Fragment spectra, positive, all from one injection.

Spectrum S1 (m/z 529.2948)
85.0286 100 C4H5O2+
529.2946 59 precursor
307.1899 23 C18H27O4+
130.0864 22 C6H12NO2+
60.0813 15 C3H10N+
144.1020 11 C7H14NO2+
122.0271 10 C3H8NO2S+
121.1013 10 C9H13+
93.0700 8 C7H9+
95.0856 8 C7H11+
107.0856 7 C8H11+
164.0377 7 C5H10NO3S+
81.0701 7 C6H9+
79.0545 7 C6H7+
163.1482 6 C12H19+
151.0755 6 C9H11O2+
84.0810 5 C5H10N+
67.0546 5 C5H7+
Interpretation: Tentative composition C26H45N2O7S+. Another ion of the same compound would help confirm this. Elutes at 4.1 min.

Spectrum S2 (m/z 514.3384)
285.2574 100 C21H33+
141.0182 30 C6H5O4+
149.1326 17 C11H17+
95.0856 17 C7H11+
189.1638 15 C14H21+
135.1168 14 C10H15+
175.1482 14 C13H19+
203.1795 13 C15H23+
109.1012 10 C8H13+
81.0701 9 C6H9+
121.1012 8 C9H13+
163.1482 8 C12H19+
286.2607 7
159.0289 7 C6H7O5+
123.1168 7 C9H15+
303.2673 7 C21H35O+
161.1327 6 C12H17+
165.1639 6 C12H21+
Interpretation: [M+NH4]+ of C27H44O8; a weak lead is Pregnanediol glucuronide, CC(O)C1CCC2C3CCC4CC(OC5OC(C(=O)O)C(O)C(O)C5O)CCC4(C)C3CCC12C or something close to it. Class: Steroids and steroid derivatives. Elutes at 4.1 min.
Ranked candidates for C27H44O8 [M+NH4]+: Pregnanediol glucuronide, CC(O)C1CCC2C3CCC4CC(OC5OC(C(=O)O)C(O)C(O)C5O)CCC4(C)C3CCC12C, p=58% | CC(O)C1CCC2C3CCC4CC(OC5C(O)OC(C(=O)O)C(O)C5O)CCC4(C)C3CCC12C, p=4% | CC1CC2CC(OC3OC(C(=O)O)C(O)C(O)C3O)CCC2(C)C2CCC3(C)C(CCC3(C)O)C12, p=3% | CC(OC1OC(C(=O)O)C(O)C(O)C1O)C1CCC2C3CCC4CC(O)CCC4(C)C3CCC12C (in silico), p=3% | not listed, p=32%

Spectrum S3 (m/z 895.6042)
448.3059 100 C26H42NO5+
309.2570 66 C23H33+
355.2634 38 C24H35O2+
430.2953 20 C26H40NO4+
145.1012 19 C11H13+
337.2524 18 C24H33O+
373.2738 14 C24H37O3+
449.3089 10
149.1325 9 C11H17+
319.2416 6 C24H31+
310.2603 6
215.1796 6 C16H23+
412.2847 6 C26H38NO3+
201.1638 4 C15H21+
199.1481 4 C15H19+
245.1535 4 C16H21O2+
213.1638 4 C16H21+
Interpretation: Tentative composition C52H83N2O10+. Class: Steroids and steroid derivatives. Elutes at 4.2 min.

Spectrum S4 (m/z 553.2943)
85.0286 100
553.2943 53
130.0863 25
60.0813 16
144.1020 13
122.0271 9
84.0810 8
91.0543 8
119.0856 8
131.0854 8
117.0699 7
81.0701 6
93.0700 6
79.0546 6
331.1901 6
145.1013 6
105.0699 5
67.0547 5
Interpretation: By mass alone: 145.1013 C11H13+, 131.0854 C10H11+, 119.0856 C9H11+, 117.0699 C9H9+, 105.0699 C8H9+, 93.0700 C7H9+, 91.0543 C7H7+, 85.0286 C4H5O2+, 84.0810 C5H10N+, 81.0701 C6H9+, 79.0546 C6H7+, 67.0547 C5H7+, 60.0813 C3H10N+. Often a marker: 85.0286 (the acylcarnitine marker); isomers are possible. Tentative formulas, best first: C28H45N2O7S+ (100% of fragment height). Elutes at 4.2 min.

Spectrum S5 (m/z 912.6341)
448.3061 100 C26H42NO5+
309.2571 31 C23H33+
355.2635 21 C24H35O2+
430.2956 13 C26H40NO4+
449.3094 11
337.2526 11 C24H33O+
373.2740 8 C24H37O3+
145.1013 7 C11H13+
Interpretation: Ion C52H86N3O10+, likely [2M+NH4]+ of C26H41NO5; structure open. Class: Steroids and steroid derivatives. Another ion of the same compound would help confirm this. Elutes at 4.2 min.

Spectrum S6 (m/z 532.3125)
356.2799 100 C20H38NO4+
85.0286 90 C4H5O2+
532.3116 20 precursor
297.2056 17 C17H29O4+
97.1013 16 C7H13+
60.0813 14 C3H10N+
83.0857 8 C6H11+
177.1639 7 C13H21+
357.2831 7
195.1744 6 C13H23O+
69.0703 4 C5H9+
111.1169 4 C8H15+
Interpretation: Tentative composition C26H46NO10+. Elutes at 4.2 min.

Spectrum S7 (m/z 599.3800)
387.3262 100 C26H43O2+
351.3049 73
369.3157 60 C26H41O+
135.1168 24 C10H15+
325.2892 24 C24H37+
149.1326 23 C11H17+
129.0911 23 C7H13O2+
95.0856 22 C7H11+
215.1797 19 C16H23+
255.2108 17 C19H27+
161.1327 17 C12H17+
81.0701 16 C6H9+
109.1013 15 C8H13+
147.1168 15 C11H15+
163.1484 15 C12H19+
121.1012 15 C9H13+
189.1637 14 C14H21+
203.1797 14 C15H23+
Interpretation: Ion C32H55O10+, likely [M+H]+ of C32H54O10; structure open. Class: Steroids and steroid derivatives. Elutes at 4.2 min.

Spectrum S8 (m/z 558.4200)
59.0497 100 C3H7O+
117.0911 35 C6H13O2+
175.1332 13 C9H19O3+
57.0340 8 C3H5O+
233.1755 6 C12H25O4+
70.0656 4
Interpretation: [M+NH4]+ of C27H56O10, probably PPG (9), CC(O)COC(C)COC(C)COC(C)COC(C)COC(C)COC(C)COC(C)COC(C)CO. Class: Organooxygen compounds. Elutes at 4.2 min.
Ranked candidates for C27H56O10 [M+NH4]+: PPG (9), CC(O)COC(C)COC(C)COC(C)COC(C)COC(C)COC(C)COC(C)COC(C)CO, p=88% | not listed, p=12%

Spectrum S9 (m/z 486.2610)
486.2617 100 precursor
159.0766 50
257.2260 36 C19H29+
310.2388 27 C18H32NO3+
309.2384 24
256.2143 20
162.1123 17 C7H16NO3+
114.0661 16
84.0812 16 C5H10N+
105.0700 15 C8H9+
215.1794 14 C16H23+
109.1011 13 C8H13+
81.0700 13 C6H9+
199.0214 13
95.0854 13 C7H11+
145.1013 12 C11H13+
161.1326 12 C12H17+
121.1011 12 C9H13+
Interpretation: Ion C26H41KNO5+, likely [M+K]+ of C26H41NO5; structure open. Another ion of the same compound would help confirm this. Elutes at 4.2 min.

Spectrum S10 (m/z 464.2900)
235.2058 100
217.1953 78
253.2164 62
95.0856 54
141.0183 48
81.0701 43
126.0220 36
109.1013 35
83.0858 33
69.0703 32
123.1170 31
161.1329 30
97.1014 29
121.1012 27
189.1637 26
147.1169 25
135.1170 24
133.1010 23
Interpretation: By mass alone: 161.1329 C12H17+, 147.1169 C11H15+, 135.1170 C10H15+, 133.1010 C10H13+, 123.1170 C9H15+, 121.1012 C9H13+, 109.1013 C8H13+, 97.1014 C7H13+, 95.0856 C7H11+, 83.0858 C6H11+, 81.0701 C6H9+, 69.0703 C5H9+. Tentative formulas, best first: C28H38N3O3+ (94% of fragment height). Elutes at 4.2 min.

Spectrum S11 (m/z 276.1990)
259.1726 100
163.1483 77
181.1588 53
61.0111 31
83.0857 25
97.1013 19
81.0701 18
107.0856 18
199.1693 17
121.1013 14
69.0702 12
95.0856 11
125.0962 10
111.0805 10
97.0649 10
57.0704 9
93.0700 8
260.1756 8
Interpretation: Precursor loses NH3 to 259.1726. Tentative formulas, best first: C14H30NO2S+ (97% of fragment height). If right, neutral C14H29NO2S, [M+H]+. Under C14H30NO2S+: assigned ions: 259.1726 C14H27O2S+, 199.1693 C12H23O2+, 181.1588 C12H21O+, 163.1483 C12H19+, 125.0962 C8H13O+, 121.1013 C9H13+, 111.0805 C7H11O+, 107.0856 C8H11+, 97.1013 C7H13+, 97.0649 C6H9O+, 95.0856 C7H11+, 93.0700 C7H9+, 83.0857 C6H11+, 81.0701 C6H9+, 69.0702 C5H9+, 61.0111 C2H5S+, 57.0704 C4H9+. Elutes at 4.2 min.

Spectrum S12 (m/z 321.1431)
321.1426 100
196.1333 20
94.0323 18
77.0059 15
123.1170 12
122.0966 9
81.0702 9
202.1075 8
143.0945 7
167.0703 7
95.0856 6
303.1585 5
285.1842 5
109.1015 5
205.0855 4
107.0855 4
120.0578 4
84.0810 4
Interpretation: By mass alone: 123.1170 C9H15+, 122.0966 C8H12N+, 109.1015 C8H13+, 107.0855 C8H11+, 95.0856 C7H11+, 84.0810 C5H10N+, 81.0702 C6H9+. Often a marker: 84.0810 (lysine or pipecolate immonium); isomers are possible. Elutes at 4.2 min.

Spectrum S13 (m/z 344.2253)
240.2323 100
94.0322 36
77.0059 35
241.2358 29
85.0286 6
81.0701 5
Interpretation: Tentative formulas, best first: C18H34NO3S+ (84% of fragment height). If right, neutral C18H33NO3S, [M+H]+. Under C18H34NO3S+: peaks explained: 240.2323 C15H30NO+, 94.0322 C2H8NOS+, 85.0286 C4H5O2+, 81.0701 C6H9+, 77.0059 C2H5OS+. Elutes at 4.2 min.

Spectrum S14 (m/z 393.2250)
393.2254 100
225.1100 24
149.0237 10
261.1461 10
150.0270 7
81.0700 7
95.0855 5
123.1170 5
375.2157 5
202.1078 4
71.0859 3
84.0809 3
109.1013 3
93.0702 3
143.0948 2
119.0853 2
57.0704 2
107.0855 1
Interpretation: Precursor loses H2O to 375.2157. By mass alone: 123.1170 C9H15+, 119.0853 C9H11+, 109.1013 C8H13+, 107.0855 C8H11+, 95.0855 C7H11+, 93.0702 C7H9+, 84.0809 C5H10N+, 81.0700 C6H9+, 71.0859 C5H11+, 57.0704 C4H9+. Elutes at 4.2 min.

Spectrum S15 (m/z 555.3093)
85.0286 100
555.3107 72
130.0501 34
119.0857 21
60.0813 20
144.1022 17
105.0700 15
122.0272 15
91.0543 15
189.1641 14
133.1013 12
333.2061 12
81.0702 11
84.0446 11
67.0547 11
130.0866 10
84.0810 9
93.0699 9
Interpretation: By mass alone: 144.1022 C7H14NO2+, 133.1013 C10H13+, 130.0866 C6H12NO2+, 130.0501 C5H8NO3+, 119.0857 C9H11+, 105.0700 C8H9+, 93.0699 C7H9+, 91.0543 C7H7+, 85.0286 C4H5O2+, 84.0810 C5H10N+, 84.0446 C4H6NO+, 81.0702 C6H9+, 67.0547 C5H7+, 60.0813 C3H10N+. Often a marker: 85.0286 (the acylcarnitine marker); isomers are possible. Tentative formulas, best first: C28H47N2O7S+ (100% of fragment height). Elutes at 4.2 min.

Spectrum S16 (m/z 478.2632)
249.1849 100 C16H25O2+
267.1954 64 C16H27O3+
285.2084 34 C19H27NO+•
221.1903 33 C15H25O+
203.1796 25 C15H23+
189.1638 23 C14H21+
165.1641 17 C12H21+
95.0856 16 C7H11+
81.0700 15 C6H9+
109.1012 13 C8H13+
133.1012 12 C10H13+
438.2983 12
231.1746 12 C16H23O+
123.1170 11 C9H15+
147.1172 10 C11H15+
207.1749 9 C14H23O+
239.2007 9 C15H27O2+
447.3481 9
Interpretation: Tentative composition C22H40NO10+. Another ion of the same compound would help confirm this. Elutes at 4.2 min.

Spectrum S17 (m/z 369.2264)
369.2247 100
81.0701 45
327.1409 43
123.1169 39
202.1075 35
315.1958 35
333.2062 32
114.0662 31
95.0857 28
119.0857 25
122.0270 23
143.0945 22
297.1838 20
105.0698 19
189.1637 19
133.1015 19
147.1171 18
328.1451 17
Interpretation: Precursor loses 2 H2O to 333.2062, 3 H2O to 315.1958, C6H12O6 to 189.1637. By mass alone: 147.1171 C11H15+, 133.1015 C10H13+, 123.1169 C9H15+, 119.0857 C9H11+, 114.0662 C4H8N3O+, 105.0698 C8H9+, 95.0857 C7H11+, 81.0701 C6H9+. Elutes at 4.2 min.

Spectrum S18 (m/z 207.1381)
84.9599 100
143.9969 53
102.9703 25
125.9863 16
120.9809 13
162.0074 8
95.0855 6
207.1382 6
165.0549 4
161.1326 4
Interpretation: The ion is C13H19O2+. A better scan would help confirm this. Some main peaks are unassigned, so the spectrum may be mixed. Elutes at 4.2 min.

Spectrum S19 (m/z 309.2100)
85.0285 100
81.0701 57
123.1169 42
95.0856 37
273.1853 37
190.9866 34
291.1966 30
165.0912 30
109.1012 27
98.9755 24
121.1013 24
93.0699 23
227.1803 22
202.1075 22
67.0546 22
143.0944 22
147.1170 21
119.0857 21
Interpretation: By mass alone: 147.1170 C11H15+, 123.1169 C9H15+, 121.1013 C9H13+, 119.0857 C9H11+, 109.1012 C8H13+, 95.0856 C7H11+, 93.0699 C7H9+, 85.0285 C4H5O2+, 81.0701 C6H9+, 67.0546 C5H7+. Elutes at 4.3 min.

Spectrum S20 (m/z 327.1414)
327.1412 100 precursor
281.1358 12 C13H22NaO5+
85.0285 11 C4H5O2+
298.1306 8
207.0630 7 C9H12NaO4+
253.0685 5 C10H14NaO6+
181.0836 4 C8H14NaO3+
225.0737 4 C9H14NaO5+
268.1199 4
81.0700 3 C6H9+
257.1175 3
238.1096 2
287.1276 2
151.0001 2 C5H4NaO4+
123.1169 2 C9H15+
310.1301 2
211.0575 2 C8H12NaO5+
202.1073 2
Interpretation: [M+Na]+ of C14H24O7; a weak lead is 5-butoxy-3-butoxycarbonyl-3-hydroxy-5-oxopentanoic acid, CCCCOC(=O)CC(O)(CC(=O)O)C(=O)OCCCC or something close to it. Class: Carboxylic acids and derivatives. Another ion of the same compound would help confirm this. Elutes at 4.3 min.

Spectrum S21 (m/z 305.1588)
129.0183 100 C5H5O4+
157.0133 56 C6H5O5+
185.0809 28 C9H13O4+
139.0026 23
147.0289 9 C5H7O5+
57.0704 6 C4H9+
Interpretation: [M+H]+ of C14H24O7; a weak lead is 5-butoxy-3-butoxycarbonyl-3-hydroxy-5-oxopentanoic acid, CCCCOC(=O)CC(O)(CC(=O)O)C(=O)OCCCC or something close to it. Elutes at 4.3 min.
Ranked candidates for C14H24O7 [M+H]+: 5-butoxy-3-butoxycarbonyl-3-hydroxy-5-oxopentanoic acid, CCCCOC(=O)CC(O)(CC(=O)O)C(=O)OCCCC, p=36% | 1,3-Dibutyl citrate, CCCCOC(=O)CC(O)(CC(=O)OCCCC)C(=O)O, p=22% | CCCCOC(=O)CC(O)(CC(=O)OCC)C(=O)OCC, p=3% | not listed, p=39%

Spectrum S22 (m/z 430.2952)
412.2850 100 C26H38NO3+
337.2525 74 C24H33O+
76.0396 65 C2H6NO2+
430.2950 38 precursor
158.0813 37 C7H12NO3+ (*C(C)CCC(=O)NCC(=O)O)
163.1119 33 C11H15O+
319.2418 33 C24H31+
219.1745 26 C15H23O+
213.1639 24 C16H21+
199.1483 23 C15H19+
177.1276 20 C12H17O+
81.0701 20 C6H9+
355.2635 19 C24H35O2+
227.1795 18 C17H23+
159.1170 17 C12H15+
107.0856 14 C8H11+
145.1012 13 C11H13+
241.1955 13 C18H25+
Interpretation: [M+H-2H2O]+ of C26H43NO6, probably glycohyocholic acid, CC(CCC(=O)NCC(=O)O)C1CCC2C3C(O)C(O)C4CC(O)CCC4(C)C3CCC12C. Class: Steroids and steroid derivatives. Elutes at 4.3 min.
Ranked candidates for C26H43NO6 [M+H-2H2O]+: glycohyocholic acid, CC(CCC(=O)NCC(=O)O)C1CCC2C3C(O)C(O)C4CC(O)CCC4(C)C3CCC12C, p=85% | not listed, p=15%

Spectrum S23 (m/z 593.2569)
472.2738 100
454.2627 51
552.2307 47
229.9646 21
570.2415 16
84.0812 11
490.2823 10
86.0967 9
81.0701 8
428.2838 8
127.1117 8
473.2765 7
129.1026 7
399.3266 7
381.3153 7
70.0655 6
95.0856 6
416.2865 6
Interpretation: By mass alone: 129.1026 C6H13N2O+, 95.0856 C7H11+, 86.0967 C5H12N+, 84.0812 C5H10N+, 81.0701 C6H9+, 70.0655 C4H8N+. Tentative formulas, best first: C30H42KN4O4S+ (94% of fragment height). Elutes at 4.3 min.

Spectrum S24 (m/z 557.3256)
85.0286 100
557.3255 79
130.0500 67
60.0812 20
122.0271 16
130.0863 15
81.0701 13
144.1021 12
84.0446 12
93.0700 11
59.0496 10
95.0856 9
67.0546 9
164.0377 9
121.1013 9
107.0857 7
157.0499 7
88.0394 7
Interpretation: By mass alone: 144.1021 C7H14NO2+, 130.0500 C5H8NO3+, 121.1013 C9H13+, 107.0857 C8H11+, 95.0856 C7H11+, 93.0700 C7H9+, 88.0394 C3H6NO2+, 85.0286 C4H5O2+, 84.0446 C4H6NO+, 81.0701 C6H9+, 67.0546 C5H7+, 60.0812 C3H10N+, 59.0496 C3H7O+. Often a marker: 85.0286 (the acylcarnitine marker); isomers are possible. Tentative formulas, best first: C28H49N2O7S+ (100% of fragment height). Elutes at 4.3 min.

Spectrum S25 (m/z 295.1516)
295.1516 100 precursor
259.1692 20
81.0700 17 C6H9+
121.1013 13 C9H13+
123.1170 13 C9H15+
69.0703 12 C5H9+
95.0856 12 C7H11+
93.0700 11 C7H9+
119.0856 11 C9H11+
105.0700 11 C8H9+
91.0543 10 C7H7+
231.1746 10
107.0855 10 C8H11+
109.1015 10 C8H13+
161.0961 10 C11H13O+
277.1802 10
277.2163 9
147.1172 9 C11H15+
Interpretation: The ion is C14H24NaO5+. Another ion of the same compound would help confirm this. Elutes at 4.3 min.

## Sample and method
Organism: Homo sapiens
MS platform: Q Exactive
Sample: method: C18 positive ESI, Q Exactive; extract: methanol; material: urine; clinical group: healthy
Dataset: Amerindians UrbanizationGradient
Tags: feces, urine, skin, urban
